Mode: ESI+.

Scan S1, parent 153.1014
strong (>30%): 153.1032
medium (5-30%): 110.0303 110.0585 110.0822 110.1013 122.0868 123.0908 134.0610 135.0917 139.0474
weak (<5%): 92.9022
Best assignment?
Precursor loses CH2O to 123.0908. Small ions: 123.0908 C7H11N2+. Formula: undetermined. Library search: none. It comes off at 4.7 min.

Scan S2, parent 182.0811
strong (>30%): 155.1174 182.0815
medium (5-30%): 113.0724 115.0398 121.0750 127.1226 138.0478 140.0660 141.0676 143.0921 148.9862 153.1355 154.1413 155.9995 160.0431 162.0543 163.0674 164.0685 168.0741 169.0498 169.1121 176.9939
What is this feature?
Small ions: 121.0750 C7H9N2+. Formula: undetermined. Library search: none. It comes off at 5.2 min.

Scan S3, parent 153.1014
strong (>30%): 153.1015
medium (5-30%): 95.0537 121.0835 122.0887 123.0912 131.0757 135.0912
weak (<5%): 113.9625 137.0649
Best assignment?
Ion C8H13N2O+, likely [M+H]+ of C8H12N2O; structure open. It comes off at 4.7 min.
Candidates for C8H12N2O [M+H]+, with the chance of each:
- CCc1cncc(CCO)n1 (in silico), p=0.07
- CCc1cnc(CCO)cn1 (in silico), p=0.04
- not listed, p=0.89
Peak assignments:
- 123.0912 C7H11N2+
- 135.0912 C8H11N2+
- 153.1015 precursor

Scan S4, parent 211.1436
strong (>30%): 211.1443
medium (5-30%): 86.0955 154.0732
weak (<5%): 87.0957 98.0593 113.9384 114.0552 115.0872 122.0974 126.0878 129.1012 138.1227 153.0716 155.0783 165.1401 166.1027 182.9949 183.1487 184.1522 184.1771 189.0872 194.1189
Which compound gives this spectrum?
Precursor loses CO to 183.1487. Formula candidates: C11H19N2O2+ 0.93. If right, neutral C11H18N2O2, [M+H]+. If C11H19N2O2+: peaks explained: 183.1487 C10H19N2O+, 129.1012 C6H13N2O+, 114.0552 C5H8NO2+, 98.0593 C5H8NO+, 86.0955 C5H12N+. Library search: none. It comes off at 5.1 min.

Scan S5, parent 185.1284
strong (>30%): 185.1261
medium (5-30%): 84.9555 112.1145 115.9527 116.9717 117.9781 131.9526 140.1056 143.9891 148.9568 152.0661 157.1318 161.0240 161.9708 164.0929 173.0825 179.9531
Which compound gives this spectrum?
Ion formula probably C9H17N2O2+. This scan alone may not settle the call. It comes off at 4.6 min.

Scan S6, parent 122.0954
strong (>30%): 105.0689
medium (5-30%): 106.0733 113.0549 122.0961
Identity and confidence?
Ion formula probably C8H12N+. It comes off at 4.9 min.
Peak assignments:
- 105.0689 C8H9+
- 122.0961 precursor

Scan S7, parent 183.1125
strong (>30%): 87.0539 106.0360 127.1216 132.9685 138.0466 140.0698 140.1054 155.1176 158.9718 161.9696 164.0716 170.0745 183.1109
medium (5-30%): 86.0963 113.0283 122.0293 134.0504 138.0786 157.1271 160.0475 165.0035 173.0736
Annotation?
Ion formula probably C9H15N2O2+. It comes off at 4.9 min.

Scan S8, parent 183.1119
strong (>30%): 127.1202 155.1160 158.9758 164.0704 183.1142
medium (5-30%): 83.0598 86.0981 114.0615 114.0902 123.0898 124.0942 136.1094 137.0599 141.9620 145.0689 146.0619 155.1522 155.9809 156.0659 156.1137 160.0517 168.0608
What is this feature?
Ion formula probably C9H15N2O2+. This scan alone may not settle the call. It comes off at 4.4 min.

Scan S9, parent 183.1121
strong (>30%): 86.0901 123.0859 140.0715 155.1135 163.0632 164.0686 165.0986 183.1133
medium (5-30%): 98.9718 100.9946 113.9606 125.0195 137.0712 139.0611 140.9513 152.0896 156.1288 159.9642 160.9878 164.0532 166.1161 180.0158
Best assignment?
Ion formula probably C9H15N2O2+. It comes off at 4.5 min.

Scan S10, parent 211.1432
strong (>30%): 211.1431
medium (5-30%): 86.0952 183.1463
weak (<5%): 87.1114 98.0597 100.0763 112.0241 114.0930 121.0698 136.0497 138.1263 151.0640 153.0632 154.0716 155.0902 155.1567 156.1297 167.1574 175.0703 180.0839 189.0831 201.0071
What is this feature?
[M+H]+ of C11H18N2O2; a weak lead is Cyclo(proline-leucine), CC(C)CC1NC(=O)C2CCCN2C1=O or something close to it. Likely class: Carboxylic acids and derivatives. It comes off at 5.3 min.
Candidates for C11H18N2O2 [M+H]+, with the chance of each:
- Cyclo(proline-leucine), CC(C)CC1NC(=O)C2CCCN2C1=O, p=0.57
- CCCCC1NC(=O)C2CCCN2C1=O, p=0.06
- not listed, p=0.37
Peak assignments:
- 86.0952 C5H12N+
- 98.0597 C5H8NO+
- 138.1263 C9H16N+
- 154.0716 C7H10N2O2+•
- 211.1431 precursor

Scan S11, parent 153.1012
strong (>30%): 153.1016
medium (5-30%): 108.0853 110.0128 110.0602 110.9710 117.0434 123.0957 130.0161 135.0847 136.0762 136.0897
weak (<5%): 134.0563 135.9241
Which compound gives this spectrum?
Ion formula probably C8H13N2O+. This scan alone may not settle the call. It comes off at 5.2 min.

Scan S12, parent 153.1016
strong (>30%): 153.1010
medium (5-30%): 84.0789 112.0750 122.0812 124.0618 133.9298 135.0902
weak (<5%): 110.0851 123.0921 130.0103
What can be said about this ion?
Ion formula C8H13N2O+; adduct and structure open. This scan alone may not settle the call. It comes off at 4.7 min.

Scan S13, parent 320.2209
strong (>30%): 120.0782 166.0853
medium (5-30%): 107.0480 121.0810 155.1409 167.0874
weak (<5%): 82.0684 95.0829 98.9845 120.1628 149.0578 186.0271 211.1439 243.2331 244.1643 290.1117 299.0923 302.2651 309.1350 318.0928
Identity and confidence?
[M+H]+ of C19H29NO3; a weak lead is Phe-C10:0, CCCCCCCCCC(=O)NC(Cc1ccccc1)C(=O)O or something close to it. Likely class: Carboxylic acids and derivatives. This scan alone may not settle the call. It comes off at 4.5 min.
Candidates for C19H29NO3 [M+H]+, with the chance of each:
- Phe-C10:0, CCCCCCCCCC(=O)NC(Cc1ccccc1)C(=O)O, p=0.38
- 2-(3,7-dimethyloctanoylamino)-3-phenylpropanoic acid, CC(C)CCCC(C)CC(=O)NC(Cc1ccccc1)C(=O)O, p=0.10
- not listed, p=0.52
Peak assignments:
- 107.0480 C7H7O+
- 149.0578 C9H9O2+
- 155.1409 C10H19O+
- 166.0853 C9H12NO2+

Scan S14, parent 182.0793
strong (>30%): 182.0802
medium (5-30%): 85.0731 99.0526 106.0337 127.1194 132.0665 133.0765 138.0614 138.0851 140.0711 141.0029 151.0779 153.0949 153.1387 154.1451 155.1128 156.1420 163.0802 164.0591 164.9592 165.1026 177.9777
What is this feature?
Ion formula probably C9H12NO3+. This scan alone may not settle the call. It comes off at 4.6 min.

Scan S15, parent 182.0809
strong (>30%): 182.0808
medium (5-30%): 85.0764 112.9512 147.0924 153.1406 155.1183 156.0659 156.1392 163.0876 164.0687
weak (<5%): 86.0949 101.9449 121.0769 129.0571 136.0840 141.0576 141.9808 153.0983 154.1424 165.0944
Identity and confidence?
Ion C9H12NO3+, likely [M+H]+ of C9H11NO3; structure open. It comes off at 4.6 min.

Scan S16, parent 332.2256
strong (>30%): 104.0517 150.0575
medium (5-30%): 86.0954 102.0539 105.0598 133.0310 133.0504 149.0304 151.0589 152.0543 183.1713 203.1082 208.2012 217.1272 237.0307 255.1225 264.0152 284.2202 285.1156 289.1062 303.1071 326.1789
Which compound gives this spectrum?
[M+H]+ of C17H33NO3S; probably Met-C12:0, CCCCCCCCCCCC(=O)NC(CCSC)C(=O)O or a near isomer. Likely class: Carboxylic acids and derivatives. It comes off at 4.8 min.
Candidates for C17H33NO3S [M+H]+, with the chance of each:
- Met-C12:0, CCCCCCCCCCCC(=O)NC(CCSC)C(=O)O, p=0.46
- not listed, p=0.54
Peak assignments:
- 86.0954 C5H12N+
- 102.0539 C4H8NO2+
- 104.0517 C4H10NS+
- 133.0310 C5H9O2S+
- 150.0575 C5H12NO2S+
- 203.1082 C10H19O2S+
- 284.2202 C16H30NO3+

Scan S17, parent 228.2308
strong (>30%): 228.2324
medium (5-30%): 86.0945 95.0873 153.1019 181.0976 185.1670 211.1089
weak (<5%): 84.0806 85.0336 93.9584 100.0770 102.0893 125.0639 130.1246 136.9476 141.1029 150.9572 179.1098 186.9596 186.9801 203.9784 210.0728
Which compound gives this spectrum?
Small ions: 84.0806 C5H10N+. Formula: undetermined. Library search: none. It comes off at 5.2 min.

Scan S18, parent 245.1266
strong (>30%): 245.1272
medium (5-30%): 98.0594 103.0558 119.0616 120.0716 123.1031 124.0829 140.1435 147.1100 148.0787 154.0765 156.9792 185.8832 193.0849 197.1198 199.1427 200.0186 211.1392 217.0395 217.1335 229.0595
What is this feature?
Ion formula C14H17N2O2+; adduct and structure open. This scan alone may not settle the call. It comes off at 4.6 min.

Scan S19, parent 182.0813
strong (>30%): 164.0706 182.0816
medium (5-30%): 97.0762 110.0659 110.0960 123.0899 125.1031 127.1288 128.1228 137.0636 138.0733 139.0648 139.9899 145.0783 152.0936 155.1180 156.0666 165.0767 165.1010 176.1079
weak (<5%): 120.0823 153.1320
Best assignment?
Precursor loses H2O to 164.0706. Small ions: 110.0960 C7H12N+. Formula: undetermined. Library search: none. It comes off at 4.6 min.

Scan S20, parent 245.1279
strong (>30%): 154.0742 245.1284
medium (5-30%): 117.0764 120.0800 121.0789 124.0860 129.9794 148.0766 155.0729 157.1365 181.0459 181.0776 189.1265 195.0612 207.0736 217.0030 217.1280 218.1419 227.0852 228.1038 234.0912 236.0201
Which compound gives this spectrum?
Ion formula C14H17N2O2+; adduct and structure open. It comes off at 4.4 min.

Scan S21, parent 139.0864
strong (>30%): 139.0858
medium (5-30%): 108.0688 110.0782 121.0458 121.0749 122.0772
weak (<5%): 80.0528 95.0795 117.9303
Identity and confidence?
Ion C7H11N2O+, likely [M+H]+ of C7H10N2O; structure open. It comes off at 5.1 min.

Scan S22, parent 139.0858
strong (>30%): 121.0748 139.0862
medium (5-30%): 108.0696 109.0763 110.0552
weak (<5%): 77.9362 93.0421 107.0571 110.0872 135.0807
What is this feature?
Ion C7H11N2O+, likely [M+H]+ of C7H10N2O; structure open. This scan alone may not settle the call. It comes off at 5.1 min.
Candidates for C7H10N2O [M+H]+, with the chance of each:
- 2-(3-methylpyrazin-2-yl)ethanol, Cc1nccnc1CCO, p=0.27
- 2-(6-methylpyrazin-2-yl)ethanol, Cc1cncc(CCO)n1, p=0.19
- 2-(5-methylpyrazin-2-yl)ethanol, Cc1cnc(CCO)cn1, p=0.04
- 3-(2-methyl-1H-imidazol-5-yl)prop-2-en-1-ol, Cc1ncc(C=CCO)[nH]1, p=0.03
- not listed, p=0.47
Peak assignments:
- 109.0763 C6H9N2+
- 121.0748 C7H9N2+
- 139.0862 precursor

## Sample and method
Species named by the depositors: Escherichia coli
Instrument: maXis 4G
Preparation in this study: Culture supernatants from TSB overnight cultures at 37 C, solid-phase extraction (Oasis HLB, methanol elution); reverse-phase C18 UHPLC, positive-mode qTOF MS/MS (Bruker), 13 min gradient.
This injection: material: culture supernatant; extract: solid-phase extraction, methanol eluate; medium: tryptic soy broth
Project: AMG Bloom Attack
